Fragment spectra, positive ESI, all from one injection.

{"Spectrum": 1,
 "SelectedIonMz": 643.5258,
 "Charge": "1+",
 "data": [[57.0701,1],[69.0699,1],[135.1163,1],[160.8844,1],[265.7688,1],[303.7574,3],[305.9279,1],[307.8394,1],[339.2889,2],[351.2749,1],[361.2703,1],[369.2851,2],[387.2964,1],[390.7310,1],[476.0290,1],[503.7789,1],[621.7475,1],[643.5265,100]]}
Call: Composition C39H72NaO5+; not identified further. This scan alone may not settle the call. RT = 10.3 min Energy setting: 40.

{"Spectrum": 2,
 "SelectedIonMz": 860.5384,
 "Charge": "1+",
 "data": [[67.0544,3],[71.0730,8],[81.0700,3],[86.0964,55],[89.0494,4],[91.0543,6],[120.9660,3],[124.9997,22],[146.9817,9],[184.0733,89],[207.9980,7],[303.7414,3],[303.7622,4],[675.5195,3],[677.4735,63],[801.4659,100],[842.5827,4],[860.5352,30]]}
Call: Precursor loses C3H9N to 801.4659. Fragments with one fitting formula: 91.0543 C7H7+, 86.0964 C5H12N+. RT = 10.2 min Energy setting: 40.

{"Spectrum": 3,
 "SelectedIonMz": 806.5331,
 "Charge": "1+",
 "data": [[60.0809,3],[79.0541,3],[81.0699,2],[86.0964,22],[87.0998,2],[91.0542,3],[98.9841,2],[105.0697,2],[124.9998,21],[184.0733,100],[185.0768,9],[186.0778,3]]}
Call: Ion formula probably C45H77NO9P+. (p = 0.64). RT = 10.4 min Energy setting: 40.

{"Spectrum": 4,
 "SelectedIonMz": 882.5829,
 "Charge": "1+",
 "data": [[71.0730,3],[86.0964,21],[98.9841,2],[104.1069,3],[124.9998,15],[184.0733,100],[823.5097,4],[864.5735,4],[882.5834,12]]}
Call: C48H85NO11P+; most likely C48H84NO11P as [M+H]+. No structure assigned. Another ion of the same compound would help confirm this. (p = 0.71). RT = 10.3 min Energy setting: 40.

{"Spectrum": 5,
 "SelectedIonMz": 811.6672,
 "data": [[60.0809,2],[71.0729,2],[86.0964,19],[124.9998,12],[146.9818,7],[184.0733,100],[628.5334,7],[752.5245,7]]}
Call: Likely the lipid SM 42:3;O2 (C47H91N2O6P, [M+H]+). (p = 0.77) The spectrum may be mixed. RT = 10.3 min Energy setting: 40.

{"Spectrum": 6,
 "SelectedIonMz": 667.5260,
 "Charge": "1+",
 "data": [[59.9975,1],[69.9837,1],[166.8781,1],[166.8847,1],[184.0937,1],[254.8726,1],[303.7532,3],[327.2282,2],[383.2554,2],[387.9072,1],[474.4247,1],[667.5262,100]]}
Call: Composition C41H72NaO5+; not identified further. Another ion of the same compound would help confirm this. RT = 10.3 min Energy setting: 40.

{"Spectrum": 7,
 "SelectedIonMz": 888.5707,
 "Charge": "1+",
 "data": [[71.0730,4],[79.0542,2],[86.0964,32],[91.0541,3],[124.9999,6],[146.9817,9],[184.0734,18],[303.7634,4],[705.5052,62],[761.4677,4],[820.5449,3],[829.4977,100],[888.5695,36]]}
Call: Precursor loses C3H9N to 829.4977. Tentatively the lipid PC 40:6;O2 (C48H84NO10P, [M+Na]+). (p = 0.62). RT = 10.5 min Energy setting: 40.

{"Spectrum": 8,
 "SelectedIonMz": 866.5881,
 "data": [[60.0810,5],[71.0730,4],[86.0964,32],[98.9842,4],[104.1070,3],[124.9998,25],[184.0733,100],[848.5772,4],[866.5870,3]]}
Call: Tentatively the lipid PC 40:6;O2 (C48H84NO10P, [M+H]+). (p = 0.70). RT = 10.4 min Energy setting: 40.

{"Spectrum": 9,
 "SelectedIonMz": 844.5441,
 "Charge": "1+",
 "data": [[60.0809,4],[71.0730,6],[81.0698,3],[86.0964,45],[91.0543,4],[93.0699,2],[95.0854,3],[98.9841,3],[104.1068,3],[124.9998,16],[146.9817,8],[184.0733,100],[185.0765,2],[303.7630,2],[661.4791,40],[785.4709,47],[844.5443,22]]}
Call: Precursor loses C3H9N to 785.4709. Main product ions: 785.4709 C43H71NaO9P+, 146.9817 C2H5NaO4P+, 91.0543 C7H7+, 86.0964 C5H12N+. Ion formula probably C46H80NNaO9P+. (p = 0.64). RT = 10.3 min Energy setting: 40.

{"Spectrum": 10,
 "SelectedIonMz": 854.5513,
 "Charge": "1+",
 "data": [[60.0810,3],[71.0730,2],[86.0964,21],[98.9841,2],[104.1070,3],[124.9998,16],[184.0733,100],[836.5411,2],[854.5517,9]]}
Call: Tentatively the lipid PC 38:6;O3 (C46H80NO11P, [M+H]+). (p = 0.64). RT = 10.2 min Energy setting: 40.

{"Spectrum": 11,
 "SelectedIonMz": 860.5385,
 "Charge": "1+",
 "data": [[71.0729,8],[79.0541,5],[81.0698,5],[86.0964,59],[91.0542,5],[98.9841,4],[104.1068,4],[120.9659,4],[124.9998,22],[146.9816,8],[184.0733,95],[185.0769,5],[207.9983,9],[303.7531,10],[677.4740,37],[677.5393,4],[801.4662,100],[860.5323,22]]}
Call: Precursor loses C3H9N to 801.4662. Fragments with one fitting formula: 91.0542 C7H7+, 86.0964 C5H12N+. RT = 10.3 min Energy setting: 40.

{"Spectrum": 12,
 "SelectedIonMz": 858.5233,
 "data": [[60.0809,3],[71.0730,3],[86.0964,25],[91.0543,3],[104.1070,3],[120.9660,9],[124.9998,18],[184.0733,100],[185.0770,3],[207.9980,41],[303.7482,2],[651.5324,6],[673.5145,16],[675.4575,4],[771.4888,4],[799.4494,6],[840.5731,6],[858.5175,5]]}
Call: Composition C46H78NNaO10P+; not identified further. Likely class: Glycerophospholipids. This scan alone may not settle the call. (p = 0.92). RT = 10.2 min Energy setting: 40.

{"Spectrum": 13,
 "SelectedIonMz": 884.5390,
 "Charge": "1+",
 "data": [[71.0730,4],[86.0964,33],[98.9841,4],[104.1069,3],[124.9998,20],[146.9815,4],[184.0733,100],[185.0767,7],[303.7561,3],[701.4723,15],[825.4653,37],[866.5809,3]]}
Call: Precursor loses C3H9N to 825.4653. Ion formula probably C48H80NNaO10P+. (p = 0.57). RT = 10.3 min Energy setting: 40.

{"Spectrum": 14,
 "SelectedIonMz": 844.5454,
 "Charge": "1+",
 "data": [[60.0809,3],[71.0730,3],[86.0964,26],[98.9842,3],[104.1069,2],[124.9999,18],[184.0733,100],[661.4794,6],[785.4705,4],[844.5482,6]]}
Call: Peaks explained: 785.4705 C43H71NaO9P+, 86.0964 C5H12N+. Ion formula probably C46H80NNaO9P+. (p = 0.64). RT = 10.2 min Energy setting: 40.

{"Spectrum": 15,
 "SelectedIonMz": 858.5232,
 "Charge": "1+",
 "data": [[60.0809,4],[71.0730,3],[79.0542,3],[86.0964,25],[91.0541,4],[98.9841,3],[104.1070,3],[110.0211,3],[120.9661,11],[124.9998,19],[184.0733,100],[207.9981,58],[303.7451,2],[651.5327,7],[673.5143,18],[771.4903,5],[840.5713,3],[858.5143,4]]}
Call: Composition C46H78NNaO10P+; not identified further. Likely class: Glycerophospholipids. This scan alone may not settle the call. (p = 0.92). RT = 10.4 min Energy setting: 40.

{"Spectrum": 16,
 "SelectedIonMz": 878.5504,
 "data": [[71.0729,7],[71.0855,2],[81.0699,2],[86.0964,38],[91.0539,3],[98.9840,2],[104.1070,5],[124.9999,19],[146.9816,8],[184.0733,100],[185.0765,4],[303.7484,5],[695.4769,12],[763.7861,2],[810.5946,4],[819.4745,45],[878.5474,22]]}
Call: Fragments with one fitting formula: 104.1070 C5H14NO+, 86.0964 C5H12N+. RT = 10.2 min Energy setting: 40.

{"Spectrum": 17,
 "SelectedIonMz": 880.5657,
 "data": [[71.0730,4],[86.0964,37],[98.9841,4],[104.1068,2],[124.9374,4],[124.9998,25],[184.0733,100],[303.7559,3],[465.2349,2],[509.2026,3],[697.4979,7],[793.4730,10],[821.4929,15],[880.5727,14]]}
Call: Precursor loses C3H9N to 821.4929. Fragments with one fitting formula: 86.0964 C5H12N+. RT = 10.3 min Energy setting: 40.

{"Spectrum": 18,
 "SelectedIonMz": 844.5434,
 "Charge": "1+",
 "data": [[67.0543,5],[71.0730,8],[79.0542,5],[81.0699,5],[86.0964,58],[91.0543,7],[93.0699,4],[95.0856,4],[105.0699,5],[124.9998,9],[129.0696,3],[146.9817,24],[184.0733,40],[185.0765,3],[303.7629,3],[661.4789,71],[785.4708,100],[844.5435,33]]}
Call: Precursor loses C3H9N to 785.4708. Likely the lipid PC 38:6;O (C46H80NO9P, [M+Na]+). (p = 0.74). RT = 10.4 min Energy setting: 40.

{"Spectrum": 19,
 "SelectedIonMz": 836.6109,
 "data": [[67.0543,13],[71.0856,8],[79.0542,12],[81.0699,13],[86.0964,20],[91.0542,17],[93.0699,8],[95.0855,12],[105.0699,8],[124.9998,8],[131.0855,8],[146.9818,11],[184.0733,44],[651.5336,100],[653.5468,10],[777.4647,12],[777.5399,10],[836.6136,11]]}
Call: Likely the lipid PC 38:2 (C46H88NO8P, [M+Na]+). Another ion of the same compound would help confirm this. (p = 0.87) The spectrum may be mixed. RT = 10.4 min Energy setting: 40.

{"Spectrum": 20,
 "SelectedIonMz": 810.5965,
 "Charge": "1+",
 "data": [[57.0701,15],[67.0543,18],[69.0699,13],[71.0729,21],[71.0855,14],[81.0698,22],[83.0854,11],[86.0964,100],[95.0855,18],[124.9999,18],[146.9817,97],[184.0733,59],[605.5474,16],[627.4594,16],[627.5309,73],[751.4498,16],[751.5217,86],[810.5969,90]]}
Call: Likely the lipid PC 36:1 (C44H86NO8P, [M+Na]+). Another ion of the same compound would help confirm this. (p = 0.89). RT = 10.3 min Energy setting: 40.

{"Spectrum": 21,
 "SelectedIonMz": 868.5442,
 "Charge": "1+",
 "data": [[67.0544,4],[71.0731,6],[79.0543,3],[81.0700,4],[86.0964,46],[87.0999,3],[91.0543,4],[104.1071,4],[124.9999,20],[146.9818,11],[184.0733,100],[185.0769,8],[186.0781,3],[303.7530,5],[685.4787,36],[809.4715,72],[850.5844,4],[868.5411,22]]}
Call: Precursor loses C3H9N to 809.4715. Fragments with one fitting formula: 86.0964 C5H12N+. RT = 10.4 min Energy setting: 40.

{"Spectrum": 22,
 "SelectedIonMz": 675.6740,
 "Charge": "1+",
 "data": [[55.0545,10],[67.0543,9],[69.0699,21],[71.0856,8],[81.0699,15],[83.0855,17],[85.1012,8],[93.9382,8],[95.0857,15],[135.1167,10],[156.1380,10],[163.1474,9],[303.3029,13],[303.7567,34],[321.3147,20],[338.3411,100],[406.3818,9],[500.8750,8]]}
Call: Composition C44H87N2O2+; not identified further. This scan alone may not settle the call. (p = 0.96). RT = 10.4 min Energy setting: 40.

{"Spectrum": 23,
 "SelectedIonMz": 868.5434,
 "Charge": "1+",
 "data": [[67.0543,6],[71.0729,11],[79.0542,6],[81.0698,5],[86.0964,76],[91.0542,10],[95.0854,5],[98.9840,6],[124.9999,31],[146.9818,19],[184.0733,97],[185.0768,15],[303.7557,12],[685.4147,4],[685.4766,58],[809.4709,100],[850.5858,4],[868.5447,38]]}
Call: Precursor loses C3H9N to 809.4709. Fragments with one fitting formula: 95.0854 C7H11+, 91.0542 C7H7+, 86.0964 C5H12N+, 79.0542 C6H7+, 67.0543 C5H7+. RT = 10.3 min Energy setting: 40.

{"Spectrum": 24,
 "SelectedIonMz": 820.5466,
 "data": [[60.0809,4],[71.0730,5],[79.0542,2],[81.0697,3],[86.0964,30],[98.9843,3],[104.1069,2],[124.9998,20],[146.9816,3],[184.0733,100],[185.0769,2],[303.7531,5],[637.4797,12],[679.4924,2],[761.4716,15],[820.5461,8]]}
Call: Ion formula probably C44H80NNaO9P+. Another ion of the same compound would help confirm this. (p = 0.88). RT = 10.4 min Energy setting: 40.

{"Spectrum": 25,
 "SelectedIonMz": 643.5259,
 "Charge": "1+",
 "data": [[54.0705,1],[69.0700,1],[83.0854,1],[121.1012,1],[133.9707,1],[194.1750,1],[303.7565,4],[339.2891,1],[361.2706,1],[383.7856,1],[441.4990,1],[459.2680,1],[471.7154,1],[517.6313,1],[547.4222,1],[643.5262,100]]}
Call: Composition C39H72NaO5+; not identified further. This scan alone may not settle the call. RT = 10.4 min Energy setting: 40.

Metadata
Sample origin: Homo sapiens
Mass spectrometer: Thermo Q Exactive HF-X Orbitrap
Material: monocytes (cultured cells)
Method: reversed phase C18, positive mode
Treatment: beta-glucan
Sample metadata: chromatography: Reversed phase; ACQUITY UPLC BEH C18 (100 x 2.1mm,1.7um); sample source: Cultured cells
Study: Lactate activates trained immunity by fueling the tricarboxylic acid cycle and regulating histone lactylation
